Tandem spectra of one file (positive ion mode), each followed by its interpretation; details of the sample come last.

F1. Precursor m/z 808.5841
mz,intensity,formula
184.059,100,C8H10NO4+
625.574,11,C39H77O5+ (C7H6NO3P lost)
86.085,7,
749.655,6,
146.955,5,
603.636,4,
184.999,3,
Assignment: Ion formula probably C46H83NO8P+. This scan alone may not settle the call. Retention time: 48.2 min.

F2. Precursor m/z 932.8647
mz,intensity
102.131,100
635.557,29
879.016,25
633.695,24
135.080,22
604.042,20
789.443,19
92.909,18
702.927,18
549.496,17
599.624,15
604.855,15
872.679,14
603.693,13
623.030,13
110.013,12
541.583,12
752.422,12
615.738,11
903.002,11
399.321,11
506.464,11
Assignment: Ion formula probably C59H114NO6+. Some main peaks are unassigned, so the spectrum may be mixed. Retention time: 48.3 min.

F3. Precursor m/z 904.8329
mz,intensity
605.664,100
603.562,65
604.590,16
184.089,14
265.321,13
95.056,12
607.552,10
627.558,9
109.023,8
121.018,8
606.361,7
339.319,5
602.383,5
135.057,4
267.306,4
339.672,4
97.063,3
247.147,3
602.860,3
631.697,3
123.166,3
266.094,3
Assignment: Ion formula probably C57H110NO6+. Retention time: 48.4 min.

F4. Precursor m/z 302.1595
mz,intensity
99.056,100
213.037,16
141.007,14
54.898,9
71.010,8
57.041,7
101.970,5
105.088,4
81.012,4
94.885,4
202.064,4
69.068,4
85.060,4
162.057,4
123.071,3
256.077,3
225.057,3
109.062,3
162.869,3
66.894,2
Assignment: Ion formula C14H24NO6+; adduct and structure open. This scan alone may not settle the call. Some main peaks are unassigned, so the spectrum may be mixed. Retention time: 48.3 min.

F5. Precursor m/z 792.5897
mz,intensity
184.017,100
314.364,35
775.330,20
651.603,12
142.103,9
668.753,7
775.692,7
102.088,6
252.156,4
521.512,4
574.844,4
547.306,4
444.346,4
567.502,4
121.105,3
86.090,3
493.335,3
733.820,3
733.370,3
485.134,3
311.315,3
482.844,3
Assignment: Ion formula probably C46H83NO7P+. This scan alone may not settle the call. Retention time: 48.3 min.

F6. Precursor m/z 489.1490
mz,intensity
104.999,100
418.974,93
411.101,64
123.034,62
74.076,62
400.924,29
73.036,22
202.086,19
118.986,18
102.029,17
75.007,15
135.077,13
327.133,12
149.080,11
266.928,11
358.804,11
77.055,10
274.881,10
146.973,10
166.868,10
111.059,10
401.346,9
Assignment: Mass differences fit C6H6 to 411.101. No formula scored well. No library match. Retention time: 48.3 min.

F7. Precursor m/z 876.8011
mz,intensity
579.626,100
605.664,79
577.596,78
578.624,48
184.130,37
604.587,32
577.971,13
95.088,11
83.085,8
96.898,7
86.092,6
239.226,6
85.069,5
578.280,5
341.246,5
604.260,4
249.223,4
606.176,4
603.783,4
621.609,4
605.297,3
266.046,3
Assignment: Ion formula probably C55H106NO6+. Retention time: 48.4 min.

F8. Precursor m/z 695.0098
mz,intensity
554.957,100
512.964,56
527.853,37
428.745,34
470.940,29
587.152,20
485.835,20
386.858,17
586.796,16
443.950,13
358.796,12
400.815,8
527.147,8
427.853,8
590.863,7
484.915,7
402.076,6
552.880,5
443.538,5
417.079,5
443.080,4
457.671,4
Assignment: Reads as inorganic or metal-containing ion. Retention time: 48.2 min.

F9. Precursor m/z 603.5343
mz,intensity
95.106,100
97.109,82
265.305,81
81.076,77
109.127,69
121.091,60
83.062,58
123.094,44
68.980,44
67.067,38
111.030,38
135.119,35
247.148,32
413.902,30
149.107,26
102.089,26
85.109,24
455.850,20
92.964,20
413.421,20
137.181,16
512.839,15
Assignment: Ion formula probably C39H71O4+. Retention time: 48.3 min.

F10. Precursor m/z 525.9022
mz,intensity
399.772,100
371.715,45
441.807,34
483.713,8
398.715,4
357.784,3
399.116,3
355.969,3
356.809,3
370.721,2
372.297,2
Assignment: Reads as inorganic or metal-containing ion. Retention time: 48.4 min.

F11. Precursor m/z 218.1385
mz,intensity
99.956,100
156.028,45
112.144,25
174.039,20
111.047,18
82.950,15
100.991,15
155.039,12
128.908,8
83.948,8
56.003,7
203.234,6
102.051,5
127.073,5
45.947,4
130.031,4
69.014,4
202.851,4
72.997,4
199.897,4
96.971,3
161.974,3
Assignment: Ion formula probably C10H20NO4+. Some main peaks are unassigned, so the spectrum may be mixed. Retention time: 48.3 min.

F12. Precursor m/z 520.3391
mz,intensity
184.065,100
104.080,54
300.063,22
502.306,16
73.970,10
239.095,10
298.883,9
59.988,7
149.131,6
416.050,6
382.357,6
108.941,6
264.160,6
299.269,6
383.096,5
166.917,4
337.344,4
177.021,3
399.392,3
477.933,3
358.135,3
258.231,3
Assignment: Ion formula probably C26H51NO7P+. Retention time: 48.3 min.

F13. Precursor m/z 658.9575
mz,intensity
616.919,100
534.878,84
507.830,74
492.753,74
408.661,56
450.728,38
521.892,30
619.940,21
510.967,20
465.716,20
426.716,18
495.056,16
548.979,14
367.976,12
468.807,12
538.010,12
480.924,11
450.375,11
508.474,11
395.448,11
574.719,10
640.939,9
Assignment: Reads as inorganic or metal-containing ion. Retention time: 48.3 min.

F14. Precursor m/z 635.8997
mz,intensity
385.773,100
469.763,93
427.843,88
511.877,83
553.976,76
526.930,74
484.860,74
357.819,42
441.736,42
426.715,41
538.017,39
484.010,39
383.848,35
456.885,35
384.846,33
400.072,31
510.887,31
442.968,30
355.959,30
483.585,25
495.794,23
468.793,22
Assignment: Reads as inorganic or metal-containing ion. Retention time: 48.4 min.

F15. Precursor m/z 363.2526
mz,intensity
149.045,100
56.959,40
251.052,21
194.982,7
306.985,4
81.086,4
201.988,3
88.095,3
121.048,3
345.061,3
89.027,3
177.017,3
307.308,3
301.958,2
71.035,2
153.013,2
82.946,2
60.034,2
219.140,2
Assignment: Ion formula C22H35O4+; adduct and structure open. This scan alone may not settle the call. Some main peaks are unassigned, so the spectrum may be mixed. Retention time: 48.3 min.

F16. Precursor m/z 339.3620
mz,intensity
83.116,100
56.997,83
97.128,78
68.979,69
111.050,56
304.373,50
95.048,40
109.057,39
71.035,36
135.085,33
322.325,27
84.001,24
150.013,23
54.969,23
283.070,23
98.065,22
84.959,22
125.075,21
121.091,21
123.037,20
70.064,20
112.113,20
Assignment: No formula scored well. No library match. Retention time: 48.3 min.

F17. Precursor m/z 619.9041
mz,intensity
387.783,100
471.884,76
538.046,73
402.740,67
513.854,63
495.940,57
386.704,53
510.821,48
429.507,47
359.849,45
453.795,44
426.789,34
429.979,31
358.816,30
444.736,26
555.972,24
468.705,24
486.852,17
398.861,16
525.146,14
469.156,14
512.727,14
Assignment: Reads as inorganic or metal-containing ion. Retention time: 48.3 min.

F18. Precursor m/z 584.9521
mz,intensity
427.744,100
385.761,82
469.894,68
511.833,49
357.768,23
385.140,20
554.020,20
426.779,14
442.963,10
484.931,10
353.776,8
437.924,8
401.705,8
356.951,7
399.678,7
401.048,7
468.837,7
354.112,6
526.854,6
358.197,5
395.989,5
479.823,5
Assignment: Reads as inorganic or metal-containing ion. Retention time: 48.4 min.

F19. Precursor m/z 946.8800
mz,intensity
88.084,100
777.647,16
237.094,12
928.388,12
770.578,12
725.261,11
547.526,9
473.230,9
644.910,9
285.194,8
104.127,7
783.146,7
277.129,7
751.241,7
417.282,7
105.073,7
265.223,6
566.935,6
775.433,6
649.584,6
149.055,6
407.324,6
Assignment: Ion formula probably C60H116NO6+. Some main peaks are unassigned, so the spectrum may be mixed. Retention time: 48.2 min.

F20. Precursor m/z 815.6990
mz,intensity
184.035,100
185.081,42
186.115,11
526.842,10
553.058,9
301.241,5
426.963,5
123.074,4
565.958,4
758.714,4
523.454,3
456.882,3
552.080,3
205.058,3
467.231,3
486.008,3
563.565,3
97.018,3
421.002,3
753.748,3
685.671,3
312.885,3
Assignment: Ion formula probably C47H96N2O6P+. Retention time: 48.2 min.

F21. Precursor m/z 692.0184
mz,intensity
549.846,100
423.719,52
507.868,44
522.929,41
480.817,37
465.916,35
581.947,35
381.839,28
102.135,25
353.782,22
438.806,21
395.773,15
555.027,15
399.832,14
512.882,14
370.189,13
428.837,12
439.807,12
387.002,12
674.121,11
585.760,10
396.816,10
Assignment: Reads as inorganic or metal-containing ion. Retention time: 48.3 min.

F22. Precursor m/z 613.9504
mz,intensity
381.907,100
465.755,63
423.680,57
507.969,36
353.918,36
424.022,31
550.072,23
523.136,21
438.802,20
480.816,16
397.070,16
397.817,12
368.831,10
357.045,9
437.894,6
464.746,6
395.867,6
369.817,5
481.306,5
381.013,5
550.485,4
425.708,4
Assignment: Reads as inorganic or metal-containing ion. Retention time: 48.4 min.

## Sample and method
Organism: Homo sapiens
MS platform: Orbitrap Eclipse
Study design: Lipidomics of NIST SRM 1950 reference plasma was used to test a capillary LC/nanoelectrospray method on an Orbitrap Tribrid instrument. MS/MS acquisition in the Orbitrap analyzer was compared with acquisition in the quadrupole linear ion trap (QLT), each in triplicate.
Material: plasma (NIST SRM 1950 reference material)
Method: MS/MS in quadrupole linear ion trap
Study: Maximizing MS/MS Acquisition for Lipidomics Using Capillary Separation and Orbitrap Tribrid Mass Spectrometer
Keywords: lipidomics, nanoLC, tribrid instrument
Repository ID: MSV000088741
